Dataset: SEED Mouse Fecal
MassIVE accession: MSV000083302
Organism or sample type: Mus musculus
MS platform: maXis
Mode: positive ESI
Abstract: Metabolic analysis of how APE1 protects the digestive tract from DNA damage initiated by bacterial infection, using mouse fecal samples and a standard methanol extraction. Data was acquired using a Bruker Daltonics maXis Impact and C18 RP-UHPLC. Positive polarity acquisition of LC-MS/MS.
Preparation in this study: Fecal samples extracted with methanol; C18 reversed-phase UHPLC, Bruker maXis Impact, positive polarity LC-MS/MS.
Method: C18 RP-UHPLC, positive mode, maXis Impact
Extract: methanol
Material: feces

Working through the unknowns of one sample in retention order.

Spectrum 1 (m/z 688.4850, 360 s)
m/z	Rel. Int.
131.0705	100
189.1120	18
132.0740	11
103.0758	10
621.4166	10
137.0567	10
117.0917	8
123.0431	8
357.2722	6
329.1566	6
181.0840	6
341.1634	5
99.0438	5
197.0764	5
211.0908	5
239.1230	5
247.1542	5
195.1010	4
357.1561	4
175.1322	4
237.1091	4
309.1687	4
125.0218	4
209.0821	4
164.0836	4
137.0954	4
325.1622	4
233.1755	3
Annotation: Ion C33H70NO13+, likely [M+NH4]+ of C33H66O13; structure open. A better scan would help confirm this. Confidence 0.91.
Peak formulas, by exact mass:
  99.0438: C5H7O2+
  103.0758: C5H11O2+
  117.0917: C6H13O2+
  131.0705: C6H11O3+
  175.1322: C9H19O3+
  189.1120: C9H17O4+
  195.1010: C11H15O3+
  247.1542: C12H23O5+
  357.1561: C17H25O8+
Possible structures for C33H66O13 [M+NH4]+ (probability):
  CC(O)COC(C)COC(C)COC(C)COC(C)COC(C)COC(C)COC(C)COC(C)COC(C)COC(C)C(=O)O (in silico) 0.11
  CC(O)COC(C)COC(C)COC(C)COC(C)COC(C)COC(C)COC(C)COC(C)COC(C)COCCC(=O)O 0.06
  other 0.83

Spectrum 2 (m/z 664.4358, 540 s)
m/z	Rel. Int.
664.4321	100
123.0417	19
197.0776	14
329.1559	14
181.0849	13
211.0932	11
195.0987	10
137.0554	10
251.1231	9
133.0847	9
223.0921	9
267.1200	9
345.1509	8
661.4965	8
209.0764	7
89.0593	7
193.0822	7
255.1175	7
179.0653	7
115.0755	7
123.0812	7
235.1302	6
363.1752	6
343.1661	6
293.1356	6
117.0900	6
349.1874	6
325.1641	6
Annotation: Small ions: 123.0812 C8H11O+, 89.0593 C4H9O2+. Commonly read as 89.0593 (polyethylene glycol unit), though other structures fit.

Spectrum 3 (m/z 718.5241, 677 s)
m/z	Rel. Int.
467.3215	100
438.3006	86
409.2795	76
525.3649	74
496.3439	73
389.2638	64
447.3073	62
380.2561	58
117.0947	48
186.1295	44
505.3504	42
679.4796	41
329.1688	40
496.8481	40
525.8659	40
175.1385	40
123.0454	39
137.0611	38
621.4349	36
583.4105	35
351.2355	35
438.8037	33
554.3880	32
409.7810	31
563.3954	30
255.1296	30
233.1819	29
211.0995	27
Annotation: Small ions: 137.0611 C8H9O2+, 123.0454 C7H7O2+.

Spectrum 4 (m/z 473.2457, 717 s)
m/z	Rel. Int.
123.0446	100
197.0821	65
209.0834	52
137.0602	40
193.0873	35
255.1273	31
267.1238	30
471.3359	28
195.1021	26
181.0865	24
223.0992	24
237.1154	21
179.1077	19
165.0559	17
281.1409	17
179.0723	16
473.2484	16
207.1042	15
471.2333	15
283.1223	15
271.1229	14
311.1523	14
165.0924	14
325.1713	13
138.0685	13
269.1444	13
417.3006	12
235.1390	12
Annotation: Small ions: 165.0924 C10H13O2+.

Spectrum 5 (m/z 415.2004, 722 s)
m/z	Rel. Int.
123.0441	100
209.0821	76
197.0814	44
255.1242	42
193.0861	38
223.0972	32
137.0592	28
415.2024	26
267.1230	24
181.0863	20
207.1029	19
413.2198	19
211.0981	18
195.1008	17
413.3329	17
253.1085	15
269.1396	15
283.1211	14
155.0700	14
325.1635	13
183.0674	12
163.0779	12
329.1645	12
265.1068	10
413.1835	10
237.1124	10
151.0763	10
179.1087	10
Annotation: Candidate ion formulas, none certain: C19H32N2O6P+, score 0.11.
